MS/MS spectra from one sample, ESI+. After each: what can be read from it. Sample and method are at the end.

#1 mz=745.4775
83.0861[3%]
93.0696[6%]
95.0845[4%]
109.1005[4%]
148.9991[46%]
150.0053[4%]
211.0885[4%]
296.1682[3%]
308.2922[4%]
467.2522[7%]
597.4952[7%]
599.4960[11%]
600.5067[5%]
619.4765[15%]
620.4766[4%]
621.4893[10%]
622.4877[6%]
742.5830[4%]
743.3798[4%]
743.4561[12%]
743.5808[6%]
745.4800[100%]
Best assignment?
Small ions: 109.1005 C8H13+, 93.0696 C7H9+, 83.0861 C6H11+. Tentative formulas, best first: C38H70N2O10P+, score 0.09. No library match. Retention 12.9 min.

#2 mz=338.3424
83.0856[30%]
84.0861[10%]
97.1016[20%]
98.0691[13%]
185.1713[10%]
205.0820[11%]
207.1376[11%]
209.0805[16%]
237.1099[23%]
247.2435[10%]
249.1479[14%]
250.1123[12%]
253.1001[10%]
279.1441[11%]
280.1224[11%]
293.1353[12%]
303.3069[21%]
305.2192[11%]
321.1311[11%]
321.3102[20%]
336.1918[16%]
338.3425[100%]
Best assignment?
Tentative composition C22H44NO+. Retention 12.9 min.

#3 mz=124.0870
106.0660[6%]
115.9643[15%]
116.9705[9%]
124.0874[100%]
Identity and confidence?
Ion C6H10N3+, likely [M+H]+ of C6H9N3; structure open. Retention 12.9 min.

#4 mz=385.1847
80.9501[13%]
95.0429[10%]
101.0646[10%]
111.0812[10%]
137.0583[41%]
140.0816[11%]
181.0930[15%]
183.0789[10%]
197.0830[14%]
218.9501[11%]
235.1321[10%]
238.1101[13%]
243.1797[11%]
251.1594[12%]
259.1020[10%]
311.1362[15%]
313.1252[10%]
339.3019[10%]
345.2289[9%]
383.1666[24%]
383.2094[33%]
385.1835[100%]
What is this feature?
Small ions: 140.0816 C6H10N3O+, 111.0812 C7H11O+. No confident formula. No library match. Retention 12.9 min.

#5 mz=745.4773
109.1022[5%]
121.1012[4%] = C9H13+
137.0568[4%] = C6H10NaO2+
148.9973[42%] = C2H7NaO4P+
263.2380[6%] = C18H31O+
306.2758[4%]
407.2544[3%]
467.2570[5%] = C25H40O6P+
483.2508[3%] = C25H40O7P+
485.2658[4%]
598.4956[4%]
599.5024[9%]
617.5420[3%]
619.4706[14%]
620.4655[4%]
621.4918[16%]
622.4828[4%]
637.4722[3%] = C39H67NaO3P+ (C2H4O5 lost)
639.5000[4%] = C41H67O5+ (H4NaO3P lost)
743.4568[13%]
743.6064[5%]
745.4766[100%] = C41H71NaO8P+ (precursor)
Which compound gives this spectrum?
Ion C41H71NaO8P+, likely [M+Na]+ of C41H71O8P; structure open. This ion alone may not settle the call. Confidence 0.83. Retention 12.9 min.

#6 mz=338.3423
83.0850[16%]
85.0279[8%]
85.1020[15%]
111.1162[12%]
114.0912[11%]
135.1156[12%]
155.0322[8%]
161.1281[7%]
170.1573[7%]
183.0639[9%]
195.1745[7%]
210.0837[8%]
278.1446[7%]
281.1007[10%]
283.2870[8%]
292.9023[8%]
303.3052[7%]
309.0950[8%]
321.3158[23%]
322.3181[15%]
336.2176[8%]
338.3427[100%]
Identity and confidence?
Tentative composition C22H44NO+. Retention 12.9 min.

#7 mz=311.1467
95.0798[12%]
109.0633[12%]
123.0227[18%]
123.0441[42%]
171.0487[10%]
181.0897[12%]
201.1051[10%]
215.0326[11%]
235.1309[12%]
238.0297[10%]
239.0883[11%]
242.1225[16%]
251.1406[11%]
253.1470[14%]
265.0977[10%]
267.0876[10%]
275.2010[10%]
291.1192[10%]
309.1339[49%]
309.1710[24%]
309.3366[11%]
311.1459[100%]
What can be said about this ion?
Tentative composition C14H24NaO6+. This scan alone may not settle the call. Retention 12.9 min.

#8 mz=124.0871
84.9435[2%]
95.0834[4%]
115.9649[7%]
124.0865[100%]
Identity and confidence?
Tentative composition C6H10N3+. This scan alone may not settle the call. Retention 12.9 min.

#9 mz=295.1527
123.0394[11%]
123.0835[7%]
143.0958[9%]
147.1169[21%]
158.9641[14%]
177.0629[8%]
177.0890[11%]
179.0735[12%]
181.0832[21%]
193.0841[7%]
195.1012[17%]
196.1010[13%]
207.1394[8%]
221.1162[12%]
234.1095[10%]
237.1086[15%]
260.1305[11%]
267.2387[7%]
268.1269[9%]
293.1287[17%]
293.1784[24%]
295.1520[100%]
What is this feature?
Tentative composition C14H24NaO5+. This scan alone may not settle the call. Retention 13.0 min.

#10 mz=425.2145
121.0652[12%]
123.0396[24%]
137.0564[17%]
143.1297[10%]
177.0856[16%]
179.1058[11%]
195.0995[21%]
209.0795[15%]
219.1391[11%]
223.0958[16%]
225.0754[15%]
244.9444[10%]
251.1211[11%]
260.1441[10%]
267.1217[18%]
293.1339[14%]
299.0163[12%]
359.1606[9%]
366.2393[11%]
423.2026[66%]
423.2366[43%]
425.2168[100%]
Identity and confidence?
Tentative composition C20H34NaO8+. This scan alone may not settle the call. Retention 13.0 min.

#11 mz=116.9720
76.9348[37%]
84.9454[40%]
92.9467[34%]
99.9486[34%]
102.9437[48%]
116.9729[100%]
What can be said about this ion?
Reads as inorganic or metal-containing ion. Confidence 0.65. Retention 13.0 min.

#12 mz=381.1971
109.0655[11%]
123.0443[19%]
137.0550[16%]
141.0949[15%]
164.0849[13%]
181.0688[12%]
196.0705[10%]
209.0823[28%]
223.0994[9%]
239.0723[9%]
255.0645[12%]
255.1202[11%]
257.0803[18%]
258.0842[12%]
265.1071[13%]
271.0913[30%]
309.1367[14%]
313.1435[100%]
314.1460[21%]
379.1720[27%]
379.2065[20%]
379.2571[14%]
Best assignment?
Small ions: 123.0443 C7H7O2+, 109.0655 C7H9O+. No confident formula. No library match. Retention 13.0 min.

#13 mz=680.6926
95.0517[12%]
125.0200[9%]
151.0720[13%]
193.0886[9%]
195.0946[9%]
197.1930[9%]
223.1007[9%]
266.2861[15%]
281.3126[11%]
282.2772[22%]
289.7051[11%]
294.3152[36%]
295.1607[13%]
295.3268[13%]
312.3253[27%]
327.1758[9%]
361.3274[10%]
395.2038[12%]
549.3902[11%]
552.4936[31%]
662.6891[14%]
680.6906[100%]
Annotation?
A weak lead: Cer 44:0;O2, C44H89NO3, [M+H]+. Retention 13.0 min.

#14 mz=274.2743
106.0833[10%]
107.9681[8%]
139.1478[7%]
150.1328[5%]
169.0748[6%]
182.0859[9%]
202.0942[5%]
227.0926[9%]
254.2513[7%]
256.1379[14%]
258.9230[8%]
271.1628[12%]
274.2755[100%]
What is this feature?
Tentative composition C16H36NO2+. Retention 13.0 min.

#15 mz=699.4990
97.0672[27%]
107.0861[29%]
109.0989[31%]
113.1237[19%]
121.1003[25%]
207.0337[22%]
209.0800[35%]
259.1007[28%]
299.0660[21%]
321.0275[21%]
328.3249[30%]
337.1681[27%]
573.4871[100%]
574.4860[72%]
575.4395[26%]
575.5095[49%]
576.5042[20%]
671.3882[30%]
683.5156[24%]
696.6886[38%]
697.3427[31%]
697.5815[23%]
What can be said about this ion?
Composition C39H72O8P+; not identified further. This scan alone may not settle the call. Retention 13.0 min.

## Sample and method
Acquired on: maXis 4G
This injection: method: maXis 4G LC-MS; run type: blank
Dataset: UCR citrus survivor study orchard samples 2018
